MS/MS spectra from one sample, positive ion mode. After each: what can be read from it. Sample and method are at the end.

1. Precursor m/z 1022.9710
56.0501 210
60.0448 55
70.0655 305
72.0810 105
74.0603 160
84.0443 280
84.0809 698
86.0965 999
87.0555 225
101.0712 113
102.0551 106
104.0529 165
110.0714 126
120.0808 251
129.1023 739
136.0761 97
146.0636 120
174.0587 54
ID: Low-mass fragments fit 136.0761 C8H10NO+, 129.1023 C6H13N2O+, 120.0808 C8H10N+, 110.0714 C5H8N3+, 102.0551 C4H8NO2+, 101.0712 C4H9N2O+, 87.0555 C3H7N2O+, 86.0965 C5H12N+, 84.0809 C5H10N+, 84.0443 C4H6NO+, 74.0603 C3H8NO+, 72.0810 C4H10N+, 70.0655 C4H8N+, 60.0448 C2H6NO+, 56.0501 C3H6N+. Often a marker: 120.0808 (phenylalanine immonium), 86.0965 (leucine or isoleucine immonium), 84.0809 (lysine or pipecolate immonium); isomers are possible. Retention time: 4.3 min.

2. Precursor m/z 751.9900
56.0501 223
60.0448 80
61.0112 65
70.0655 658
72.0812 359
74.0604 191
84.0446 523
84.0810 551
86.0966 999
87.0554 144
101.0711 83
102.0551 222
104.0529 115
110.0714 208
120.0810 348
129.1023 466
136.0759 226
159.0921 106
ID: Low-mass fragments fit 159.0921 C10H11N2+, 136.0759 C8H10NO+, 129.1023 C6H13N2O+, 120.0810 C8H10N+, 110.0714 C5H8N3+, 102.0551 C4H8NO2+, 101.0711 C4H9N2O+, 87.0554 C3H7N2O+, 86.0966 C5H12N+, 84.0810 C5H10N+, 84.0446 C4H6NO+, 74.0604 C3H8NO+, 72.0812 C4H10N+, 70.0655 C4H8N+, 60.0448 C2H6NO+, 56.0501 C3H6N+. Often a marker: 136.0759 (tyrosine immonium), 120.0810 (phenylalanine immonium), 110.0714 (histidine immonium); isomers are possible. Retention time: 4.7 min.

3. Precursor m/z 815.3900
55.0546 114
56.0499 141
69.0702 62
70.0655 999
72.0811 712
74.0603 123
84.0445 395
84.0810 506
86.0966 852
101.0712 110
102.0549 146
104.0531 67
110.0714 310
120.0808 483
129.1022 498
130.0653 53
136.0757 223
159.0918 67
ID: Low-mass fragments fit 159.0918 C10H11N2+, 136.0757 C8H10NO+, 130.0653 C9H8N+, 129.1022 C6H13N2O+, 120.0808 C8H10N+, 110.0714 C5H8N3+, 102.0549 C4H8NO2+, 101.0712 C4H9N2O+, 86.0966 C5H12N+, 84.0810 C5H10N+, 84.0445 C4H6NO+, 74.0603 C3H8NO+, 72.0811 C4H10N+, 70.0655 C4H8N+, 69.0702 C5H9+, 56.0499 C3H6N+, 55.0546 C4H7+. Often a marker: 136.0757 (tyrosine immonium), 120.0808 (phenylalanine immonium), 110.0714 (histidine immonium); isomers are possible. Retention time: 5.0 min.

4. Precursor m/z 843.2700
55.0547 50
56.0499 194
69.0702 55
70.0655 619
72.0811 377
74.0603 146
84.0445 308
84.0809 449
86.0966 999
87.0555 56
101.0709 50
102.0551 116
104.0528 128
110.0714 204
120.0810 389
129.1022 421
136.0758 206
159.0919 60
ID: Low-mass fragments fit 159.0919 C10H11N2+, 136.0758 C8H10NO+, 129.1022 C6H13N2O+, 120.0810 C8H10N+, 110.0714 C5H8N3+, 102.0551 C4H8NO2+, 101.0709 C4H9N2O+, 87.0555 C3H7N2O+, 86.0966 C5H12N+, 84.0809 C5H10N+, 84.0445 C4H6NO+, 74.0603 C3H8NO+, 72.0811 C4H10N+, 70.0655 C4H8N+, 69.0702 C5H9+, 56.0499 C3H6N+, 55.0547 C4H7+. Often a marker: 136.0758 (tyrosine immonium), 120.0810 (phenylalanine immonium), 110.0714 (histidine immonium); isomers are possible. Retention time: 5.1 min.

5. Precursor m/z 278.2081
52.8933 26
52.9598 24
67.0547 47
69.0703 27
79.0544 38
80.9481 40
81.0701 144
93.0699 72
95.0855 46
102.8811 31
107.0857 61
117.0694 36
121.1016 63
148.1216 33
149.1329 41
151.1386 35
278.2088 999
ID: Low-mass fragments fit 95.0855 C7H11+, 81.0701 C6H9+, 69.0703 C5H9+, 67.0547 C5H7+. Retention time: 5.5 min.

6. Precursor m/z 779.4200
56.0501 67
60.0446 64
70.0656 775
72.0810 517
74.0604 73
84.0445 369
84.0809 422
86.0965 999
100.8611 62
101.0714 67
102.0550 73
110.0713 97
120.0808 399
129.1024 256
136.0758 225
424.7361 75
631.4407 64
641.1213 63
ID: Low-mass fragments fit 136.0758 C8H10NO+, 129.1024 C6H13N2O+, 120.0808 C8H10N+, 110.0713 C5H8N3+, 102.0550 C4H8NO2+, 101.0714 C4H9N2O+, 86.0965 C5H12N+, 84.0809 C5H10N+, 84.0445 C4H6NO+, 74.0604 C3H8NO+, 72.0810 C4H10N+, 70.0656 C4H8N+, 60.0446 C2H6NO+, 56.0501 C3H6N+. Often a marker: 136.0758 (tyrosine immonium), 120.0808 (phenylalanine immonium), 86.0965 (leucine or isoleucine immonium); isomers are possible. Retention time: 5.6 min.

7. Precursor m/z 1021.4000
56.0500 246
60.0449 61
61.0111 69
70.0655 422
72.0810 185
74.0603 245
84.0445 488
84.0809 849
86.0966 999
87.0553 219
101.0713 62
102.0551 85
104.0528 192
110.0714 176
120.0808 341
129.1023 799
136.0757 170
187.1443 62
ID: Low-mass fragments fit 136.0757 C8H10NO+, 129.1023 C6H13N2O+, 120.0808 C8H10N+, 110.0714 C5H8N3+, 102.0551 C4H8NO2+, 101.0713 C4H9N2O+, 87.0553 C3H7N2O+, 86.0966 C5H12N+, 84.0809 C5H10N+, 84.0445 C4H6NO+, 74.0603 C3H8NO+, 72.0810 C4H10N+, 70.0655 C4H8N+, 60.0449 C2H6NO+, 56.0500 C3H6N+. Often a marker: 136.0757 (tyrosine immonium), 120.0808 (phenylalanine immonium), 110.0714 (histidine immonium); isomers are possible. Retention time: 6.1 min.

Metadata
Organism or sample type: Mus musculus
MS platform: Q Exactive
Method: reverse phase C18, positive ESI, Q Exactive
Extract: methanol-water (1:1)
Project: ABX 3D Mouse Plates 1-16
Keywords: 3DMouse
Accession: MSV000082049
